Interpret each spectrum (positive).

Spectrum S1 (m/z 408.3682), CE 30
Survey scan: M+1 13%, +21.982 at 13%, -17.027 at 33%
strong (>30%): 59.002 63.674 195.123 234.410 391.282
Tentative composition C22H50NO5+. Some main peaks are unassigned, so the spectrum may be mixed. Retention time: 23.7 min.

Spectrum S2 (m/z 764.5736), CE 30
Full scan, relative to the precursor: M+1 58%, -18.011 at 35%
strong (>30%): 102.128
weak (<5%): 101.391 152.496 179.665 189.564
Tentative composition C37H82NO14+. Another ion of the same compound would help confirm this. Estimated probability 0.65. Retention time: 23.9 min.
Peaks:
102.128 = C6H16N+

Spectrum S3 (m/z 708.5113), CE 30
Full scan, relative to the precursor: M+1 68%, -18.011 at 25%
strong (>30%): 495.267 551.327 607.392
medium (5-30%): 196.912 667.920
Tentative composition C49H67NNaO+. Retention time: 24.0 min.

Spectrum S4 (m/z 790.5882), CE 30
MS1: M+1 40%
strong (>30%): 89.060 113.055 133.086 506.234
Tentative composition C39H84NO14+. This spectrum alone may not be enough to confirm it. Estimated probability 0.72. Retention time: 24.2 min.
Ranked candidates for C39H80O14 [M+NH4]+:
CCCCCCCCCCCCCOCCOCCOCCOCCOCCOCCOCCOCCOCCOCCOCCOCCOCCO 0.17
CC(C)CCCCCCCCCCOCCOCCOCCOCCOCCOCCOCCOCCOCCOCCOCCOCCOCCO 0.03
other 0.80
Peaks:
89.060 = C4H9O2+
133.086 = C6H13O3+

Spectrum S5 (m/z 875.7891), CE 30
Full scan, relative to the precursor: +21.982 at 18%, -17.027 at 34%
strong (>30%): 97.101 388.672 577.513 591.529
Ion formula C55H104NO6+; adduct and structure open. The selected precursor is its M+1 isotope peak. Retention time: 24.4 min.

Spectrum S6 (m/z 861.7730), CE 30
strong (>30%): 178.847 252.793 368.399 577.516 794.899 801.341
Tentative composition C54H102NO6+. The selected precursor is its M+1 isotope peak. Retention time: 24.6 min.

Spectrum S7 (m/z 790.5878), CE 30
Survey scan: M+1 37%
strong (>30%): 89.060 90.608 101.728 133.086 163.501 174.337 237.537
Tentative composition C39H84NO14+. Some main peaks are unassigned, so the spectrum may be mixed. Retention time: 24.8 min.

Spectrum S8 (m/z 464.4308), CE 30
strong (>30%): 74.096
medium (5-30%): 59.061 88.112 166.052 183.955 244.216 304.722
Fragments with one fitting formula: 88.112 C5H14N+, 74.096 C4H12N+, 59.061 C2H7N2+. Formula: undetermined. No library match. The spectrum may be mixed. Retention time: 25.0 min.

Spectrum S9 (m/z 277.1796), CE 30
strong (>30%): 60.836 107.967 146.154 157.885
Tentative composition C17H25O3+. Another ion of the same compound would help confirm this. Some main peaks are unassigned, so the spectrum may be mixed. The spectrum may be mixed. Retention time: 25.3 min.

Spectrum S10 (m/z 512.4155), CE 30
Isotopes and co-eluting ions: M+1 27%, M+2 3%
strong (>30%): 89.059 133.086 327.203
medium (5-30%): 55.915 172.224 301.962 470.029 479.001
Fragments with one fitting formula: 133.086 C6H13O3+, 89.059 C4H9O2+. Formula: undetermined. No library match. Retention time: 25.4 min.

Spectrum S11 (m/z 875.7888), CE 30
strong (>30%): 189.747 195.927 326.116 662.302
Ion formula C55H104NO6+; adduct and structure open. The selected precursor is its M+1 isotope peak. Retention time: 25.6 min.

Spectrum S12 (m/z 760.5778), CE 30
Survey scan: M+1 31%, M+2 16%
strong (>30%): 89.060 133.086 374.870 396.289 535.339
Tentative composition C38H82NO13+. Estimated probability 0.72. Retention time: 26.3 min.
Peaks:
89.060 = C4H9O2+
133.086 = C6H13O3+
396.289 = C26H38NO2+

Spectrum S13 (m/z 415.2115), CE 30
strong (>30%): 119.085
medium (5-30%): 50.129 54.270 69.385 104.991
Tentative composition C24H31O6+. This scan alone may not settle the call. Estimated probability 0.88. The spectrum may be mixed. Retention time: 26.3 min.
Ranked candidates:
Schizandrin, COc1cc2c(c(OC)c1OC)-c1c(cc(OC)c(OC)c1OC)CC(C)(O)C(C)C2 as [M+H-H2O]+ 0.21
Dimethyldibenzylidene sorbitol, Cc1ccc(C2OC3COC(c4ccc(C)c(C)c4)OC3C(C(O)CO)O2)cc1C as [M+H]+ 0.05
other 0.74
Peaks:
119.085 = C9H11+

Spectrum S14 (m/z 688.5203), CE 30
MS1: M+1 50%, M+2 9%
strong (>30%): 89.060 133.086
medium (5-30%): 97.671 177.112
[M+NH4]+ of C34H70O12; a weak lead is CCCCCCCCCCCCOCCOCCOCCOCCOCCOCCOCCOCCOCCOCCOCCO or something close to it. Likely class: Organooxygen compounds. Estimated probability 0.69. Retention time: 26.3 min.
Ranked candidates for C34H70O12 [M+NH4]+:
CCCCCCCCCCCCOCCOCCOCCOCCOCCOCCOCCOCCOCCOCCOCCO 0.69
other 0.31
Peaks:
89.060 = C4H9O2+
133.086 = C6H13O3+
177.112 = C8H17O4+

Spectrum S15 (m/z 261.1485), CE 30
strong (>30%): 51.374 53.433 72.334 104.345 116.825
Ion formula C16H21O3+; adduct and structure open. Another ion of the same compound would help confirm this. Some main peaks are unassigned, so the spectrum may be mixed. The spectrum may be mixed. Retention time: 26.3 min.

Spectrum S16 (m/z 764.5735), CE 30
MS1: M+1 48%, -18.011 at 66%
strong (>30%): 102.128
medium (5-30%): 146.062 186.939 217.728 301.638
Tentative composition C37H82NO14+. Another ion of the same compound would help confirm this. Estimated probability 0.53. Retention time: 26.3 min.
Peaks:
102.128 = C6H16N+

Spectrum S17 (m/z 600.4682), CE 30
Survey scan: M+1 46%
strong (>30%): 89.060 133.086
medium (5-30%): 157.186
Likely Polidocanol, CCCCCCCCCCCCOCCOCCOCCOCCOCCOCCOCCOCCOCCO or a close isomer (C30H62O10, [M+NH4]+). Likely class: Organooxygen compounds. Estimated probability 0.78. Retention time: 26.3 min.
Ranked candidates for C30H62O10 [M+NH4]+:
Polidocanol, CCCCCCCCCCCCOCCOCCOCCOCCOCCOCCOCCOCCOCCO 0.32
other 0.68
Peaks:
89.060 = C4H9O2+
133.086 = C6H13O3+

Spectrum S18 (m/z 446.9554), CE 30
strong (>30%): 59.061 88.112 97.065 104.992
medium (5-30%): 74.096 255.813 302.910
Fragments with one fitting formula: 97.065 C6H9O+, 88.112 C5H14N+, 74.096 C4H12N+, 59.061 C2H7N2+. Formula: undetermined. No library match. The spectrum may be mixed. Retention time: 26.4 min.

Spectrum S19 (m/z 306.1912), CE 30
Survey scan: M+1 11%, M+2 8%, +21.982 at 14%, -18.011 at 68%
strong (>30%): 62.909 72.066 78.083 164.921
Tentative composition C14H28NO6+. Another ion of the same compound would help confirm this. Some main peaks are unassigned, so the spectrum may be mixed. Retention time: 26.4 min.

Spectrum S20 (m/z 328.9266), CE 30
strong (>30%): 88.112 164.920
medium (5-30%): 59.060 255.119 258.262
Fragments with one fitting formula: 88.112 C5H14N+, 59.060 C2H7N2+. Formula: undetermined. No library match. The spectrum may be mixed. Retention time: 26.5 min.

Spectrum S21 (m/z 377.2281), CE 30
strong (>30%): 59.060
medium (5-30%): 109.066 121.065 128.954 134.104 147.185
Fragments with one fitting formula: 121.065 C8H9O+, 59.060 C2H7N2+. Ranked ion formulas (unconfirmed): C17H33N2O7+ 0.20. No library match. The spectrum may be mixed. Retention time: 26.5 min.

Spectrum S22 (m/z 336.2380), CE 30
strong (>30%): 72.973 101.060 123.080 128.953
Tentative composition C16H34NO6+. This scan alone may not settle the call. Some main peaks are unassigned, so the spectrum may be mixed. The spectrum may be mixed. Retention time: 26.5 min.

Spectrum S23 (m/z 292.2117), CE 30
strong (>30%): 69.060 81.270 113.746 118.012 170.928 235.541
Tentative composition C14H30NO5+. Another ion of the same compound would help confirm this. Some main peaks are unassigned, so the spectrum may be mixed. The spectrum may be mixed. Retention time: 26.5 min.

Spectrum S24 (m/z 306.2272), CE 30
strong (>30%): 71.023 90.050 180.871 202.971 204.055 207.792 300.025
Tentative composition C15H32NO5+. Another ion of the same compound would help confirm this. Some main peaks are unassigned, so the spectrum may be mixed. The spectrum may be mixed. Retention time: 26.8 min.

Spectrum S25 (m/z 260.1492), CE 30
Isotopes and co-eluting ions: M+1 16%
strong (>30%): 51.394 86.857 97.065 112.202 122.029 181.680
Tentative composition C12H22NO5+. May be an in-source fragment. Some main peaks are unassigned, so the spectrum may be mixed. Retention time: 26.9 min.

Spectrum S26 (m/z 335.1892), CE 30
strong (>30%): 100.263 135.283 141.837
Ion formula C15H28NO7+; adduct and structure open. The selected precursor is its M+1 isotope peak. The spectrum may be mixed. Retention time: 27.0 min.

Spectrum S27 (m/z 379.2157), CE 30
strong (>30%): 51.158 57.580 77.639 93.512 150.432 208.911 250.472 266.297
Ion formula C17H32NO8+; adduct and structure open. The selected precursor is its M+1 isotope peak. The spectrum may be mixed. Retention time: 27.0 min.

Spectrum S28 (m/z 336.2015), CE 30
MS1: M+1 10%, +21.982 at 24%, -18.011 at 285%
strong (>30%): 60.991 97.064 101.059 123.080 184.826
Tentative composition C15H30NO7+. Estimated probability 0.54. Retention time: 27.2 min.
Peaks:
60.991 = CHO3+
97.064 = C6H9O+
101.059 = C5H9O2+
123.080 = C8H11O+

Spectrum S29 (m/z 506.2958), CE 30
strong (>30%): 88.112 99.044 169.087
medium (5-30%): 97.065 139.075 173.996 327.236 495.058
Fragments with one fitting formula: 139.075 C8H11O2+, 99.044 C5H7O2+, 97.065 C6H9O+, 88.112 C5H14N+. Formula: undetermined. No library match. The spectrum may be mixed. Retention time: 27.3 min.

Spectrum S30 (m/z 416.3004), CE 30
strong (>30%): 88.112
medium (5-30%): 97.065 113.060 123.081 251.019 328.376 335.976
Tentative composition C22H42NO6+. Estimated probability 0.65. The spectrum may be mixed. Retention time: 27.6 min.
Peaks:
88.112 = C5H14N+
97.065 = C6H9O+
113.060 = C6H9O2+
123.081 = C8H11O+

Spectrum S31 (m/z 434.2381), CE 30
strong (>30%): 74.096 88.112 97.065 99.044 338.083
Tentative composition C20H36NO9+. This scan alone may not settle the call. Estimated probability 0.80. The spectrum may be mixed. Retention time: 27.8 min.
Peaks:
74.096 = C4H12N+
88.112 = C5H14N+
97.065 = C6H9O+
99.044 = C5H7O2+

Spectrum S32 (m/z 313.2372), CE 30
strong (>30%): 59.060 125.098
Tentative composition C18H33O4+. This scan alone may not settle the call. Some main peaks are unassigned, so the spectrum may be mixed. The spectrum may be mixed. Retention time: 28.0 min.

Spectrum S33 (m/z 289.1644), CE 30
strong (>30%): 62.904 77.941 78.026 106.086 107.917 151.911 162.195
Tentative composition C14H25O6+. Another ion of the same compound would help confirm this. Some main peaks are unassigned, so the spectrum may be mixed. The spectrum may be mixed. Retention time: 28.0 min.

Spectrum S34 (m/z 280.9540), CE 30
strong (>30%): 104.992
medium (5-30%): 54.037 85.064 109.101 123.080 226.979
Formula: undetermined. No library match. The spectrum may be mixed. Retention time: 28.0 min.

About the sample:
Sample origin: Caenorhabditis elegans
Acquired on: Thermo Orbitrap ID-X Tribrid
Medium: NGM plates with OP50, 51 mM NaCl
Genotype: wild type
Time: day 1 adult
Material: whole worms (day 1 adults)
Method: positive mode lipidomics, C18
This injection: sample source: C.Elegans tissue
Study: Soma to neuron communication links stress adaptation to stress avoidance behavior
